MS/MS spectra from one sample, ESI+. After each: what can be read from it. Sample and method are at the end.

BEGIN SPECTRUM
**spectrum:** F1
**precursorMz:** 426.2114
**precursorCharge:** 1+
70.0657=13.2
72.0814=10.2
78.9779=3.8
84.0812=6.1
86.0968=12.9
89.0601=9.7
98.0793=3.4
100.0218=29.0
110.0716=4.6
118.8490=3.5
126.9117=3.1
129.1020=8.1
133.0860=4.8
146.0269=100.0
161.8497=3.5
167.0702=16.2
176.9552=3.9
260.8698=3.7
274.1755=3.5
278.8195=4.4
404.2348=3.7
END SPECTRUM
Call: Tentative composition C21H32NO8+. This scan alone may not settle the call. Some main peaks are unassigned, so the spectrum may be mixed. RT = 132 s

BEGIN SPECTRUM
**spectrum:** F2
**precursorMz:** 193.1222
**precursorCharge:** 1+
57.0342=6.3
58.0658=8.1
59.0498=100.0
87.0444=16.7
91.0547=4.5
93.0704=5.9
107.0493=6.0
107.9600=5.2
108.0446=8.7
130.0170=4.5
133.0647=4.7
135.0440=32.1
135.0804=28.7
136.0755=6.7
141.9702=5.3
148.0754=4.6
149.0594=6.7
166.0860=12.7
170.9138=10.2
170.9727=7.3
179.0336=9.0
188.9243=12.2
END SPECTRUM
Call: Likely formula C12H16O2 ([M+H]+, ion C12H17O2+). (p = 0.73). RT = 134 s.
Candidates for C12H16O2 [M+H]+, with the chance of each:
  4-Methyl-2-(1-phenylethyl)-1,3-dioxolane, CC1COC(C(C)c2ccccc2)O1 0.38
  something else 0.62
Assigned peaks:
  m/z 57.0342 C3H5O+ (C9H12O lost)
  m/z 59.0498 C3H7O+ (C9H10O lost)
  m/z 87.0444 C4H7O2+ (C8H10 lost)
  m/z 91.0547 C7H7+ (C5H10O2 lost)
  m/z 93.0704 C7H9+ (C5H8O2 lost)
  m/z 107.0493 C7H7O+ (C5H10O lost)
  m/z 133.0647 C9H9O+ (C3H8O lost)
  m/z 135.0440 C8H7O2+ (C4H10 lost)
  m/z 135.0804 C9H11O+ (C3H6O lost)
  m/z 149.0594 C9H9O2+ (C3H8 lost)

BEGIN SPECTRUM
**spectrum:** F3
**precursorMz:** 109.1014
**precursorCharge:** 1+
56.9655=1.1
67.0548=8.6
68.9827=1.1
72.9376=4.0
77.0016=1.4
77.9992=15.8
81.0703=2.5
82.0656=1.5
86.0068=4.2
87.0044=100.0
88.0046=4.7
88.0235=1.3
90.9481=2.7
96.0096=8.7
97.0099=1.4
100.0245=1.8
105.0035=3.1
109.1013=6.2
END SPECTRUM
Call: Ion formula C8H13+; adduct and structure open. This scan alone may not settle the call. Some main peaks are unassigned, so the spectrum may be mixed. RT = 139 s

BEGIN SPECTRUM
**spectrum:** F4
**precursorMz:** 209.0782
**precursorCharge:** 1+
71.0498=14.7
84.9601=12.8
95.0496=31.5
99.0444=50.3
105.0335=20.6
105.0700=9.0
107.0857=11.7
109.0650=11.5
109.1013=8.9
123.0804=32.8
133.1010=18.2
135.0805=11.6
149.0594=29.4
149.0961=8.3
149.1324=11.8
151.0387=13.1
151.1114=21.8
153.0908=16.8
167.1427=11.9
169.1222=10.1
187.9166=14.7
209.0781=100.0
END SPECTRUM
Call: Fragments with one fitting formula: 151.0387 C8H7O3+, 123.0804 C8H11O+, 109.1013 C8H13+, 109.0650 C7H9O+, 107.0857 C8H11+, 99.0444 C5H7O2+, 95.0496 C6H7O+. No formula scored well. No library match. RT = 135 s

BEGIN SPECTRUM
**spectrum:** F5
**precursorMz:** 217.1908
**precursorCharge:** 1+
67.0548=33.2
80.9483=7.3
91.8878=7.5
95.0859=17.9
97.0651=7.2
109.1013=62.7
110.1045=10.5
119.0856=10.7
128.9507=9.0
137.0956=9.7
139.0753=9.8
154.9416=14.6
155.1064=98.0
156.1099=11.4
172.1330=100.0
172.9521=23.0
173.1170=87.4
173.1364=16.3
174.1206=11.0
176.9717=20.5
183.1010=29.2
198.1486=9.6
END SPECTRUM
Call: Tentative composition C11H25N2O2+. Another ion of the same compound would help confirm this. Some main peaks are unassigned, so the spectrum may be mixed. RT = 139 s

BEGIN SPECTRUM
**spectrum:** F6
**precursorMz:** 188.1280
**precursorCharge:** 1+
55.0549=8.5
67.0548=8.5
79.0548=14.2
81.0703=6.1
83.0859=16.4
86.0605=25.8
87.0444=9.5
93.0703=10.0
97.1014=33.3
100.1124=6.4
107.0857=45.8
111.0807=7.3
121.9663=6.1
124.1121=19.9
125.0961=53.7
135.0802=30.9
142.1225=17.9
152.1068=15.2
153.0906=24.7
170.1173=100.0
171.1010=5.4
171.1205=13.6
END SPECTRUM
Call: Tentatively 9-amino-9-oxononanoic acid, NC(=O)CCCCCCCC(=O)O (C9H17NO3, [M+H]+). Class: Fatty Acyls. (p = 0.51). RT = 140 s.
Candidates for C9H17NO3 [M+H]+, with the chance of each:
  9-amino-9-oxononanoic acid, NC(=O)CCCCCCCC(=O)O 0.51
  8-amino-7-oxononanoic acid, CC(N)C(=O)CCCCCC(=O)O 0.07
  8-amino-2-methyl-8-oxooctanoic acid, CC(CCCCCC(N)=O)C(=O)O 0.05
  something else 0.37
Assigned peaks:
  m/z 55.0549 C4H7+ (C5H11NO3 lost)
  m/z 67.0548 C5H7+ (C4H11NO3 lost)
  m/z 79.0548 C6H7+ (C3H11NO3 lost)
  m/z 81.0703 C6H9+ (C3H9NO3 lost)
  m/z 83.0859 C6H11+ (C3H7NO3 lost)
  m/z 86.0605 C4H8NO+ (C5H10O2 lost)
  m/z 87.0444 C4H7O2+ (C5H11NO lost)
  m/z 93.0703 C7H9+ (C2H9NO3 lost)
  m/z 97.1014 C7H13+ (C2H5NO3 lost)
  m/z 100.1124 C6H14N+ (C3H4O3 lost)
  m/z 107.0857 C8H11+ (CH7NO3 lost)
  m/z 111.0807 C7H11O+ (C2H7NO2 lost)
  m/z 124.1121 C8H14N+ (CH2O2 + H2O lost)
  m/z 125.0961 C8H13O+ (CH5NO2 lost)
  m/z 135.0802 C9H11O+ (2 H2O + NH3 lost)
  m/z 142.1225 C8H16NO+ (CH2O2 lost)
  m/z 152.1068 C9H14NO+ (2 H2O lost)
  m/z 153.0906 C9H13O2+ (H2O + NH3 lost)
  m/z 170.1173 C9H16NO2+ (H2O lost)
  m/z 171.1010 C9H15O3+ (NH3 lost)

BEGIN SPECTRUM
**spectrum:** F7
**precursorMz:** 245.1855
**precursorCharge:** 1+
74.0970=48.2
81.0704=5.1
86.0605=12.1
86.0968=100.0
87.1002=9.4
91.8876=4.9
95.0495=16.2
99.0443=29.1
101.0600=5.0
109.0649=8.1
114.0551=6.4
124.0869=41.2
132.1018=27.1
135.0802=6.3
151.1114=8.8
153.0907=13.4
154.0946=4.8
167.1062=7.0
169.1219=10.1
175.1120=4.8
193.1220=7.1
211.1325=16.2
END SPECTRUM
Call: Tentative composition C12H25N2O3+. (p = 0.54). RT = 139 s.
Assigned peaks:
  m/z 74.0970 C4H12N+ (C8H13NO3 lost)
  m/z 81.0704 C6H9+ (C6H16N2O3 lost)
  m/z 86.0605 C4H8NO+ (C8H17NO2 lost)
  m/z 86.0968 C5H12N+ (C7H13NO3 lost)
  m/z 95.0495 C6H7O+ (C6H18N2O2 lost)
  m/z 99.0443 C5H7O2+ (C7H18N2O lost)
  m/z 101.0600 C5H9O2+ (C7H16N2O lost)
  m/z 109.0649 C7H9O+ (C5H16N2O2 lost)
  m/z 114.0551 C5H8NO2+ (C7H17NO lost)
  m/z 132.1018 C6H14NO2+ (C6H11NO lost)
  m/z 135.0802 C9H11O+ (C3H14N2O2 lost)
  m/z 151.1114 C10H15O+ (C2H10N2O2 lost)
  m/z 153.0907 C9H13O2+ (C3H12N2O lost)
  m/z 167.1062 C10H15O2+ (C2H10N2O lost)
  m/z 169.1219 C10H17O2+ (C2H8N2O lost)

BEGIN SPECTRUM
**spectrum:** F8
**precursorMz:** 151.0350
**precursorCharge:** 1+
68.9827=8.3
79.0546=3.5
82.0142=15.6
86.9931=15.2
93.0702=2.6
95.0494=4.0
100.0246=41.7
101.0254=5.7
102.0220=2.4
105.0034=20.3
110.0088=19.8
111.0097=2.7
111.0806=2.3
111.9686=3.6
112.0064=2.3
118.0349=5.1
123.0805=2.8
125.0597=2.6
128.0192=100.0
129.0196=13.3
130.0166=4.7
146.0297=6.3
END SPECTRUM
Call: Probably not a sample metabolite as such: magnesium adduct ion, MgC5H7N2O2+. (p = 0.79). RT = 140 s

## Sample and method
Species: Homo sapiens
Instrument: Q Exactive
Study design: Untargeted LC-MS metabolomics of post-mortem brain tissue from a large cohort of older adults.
Sample metadata: material: brain tissue
Study: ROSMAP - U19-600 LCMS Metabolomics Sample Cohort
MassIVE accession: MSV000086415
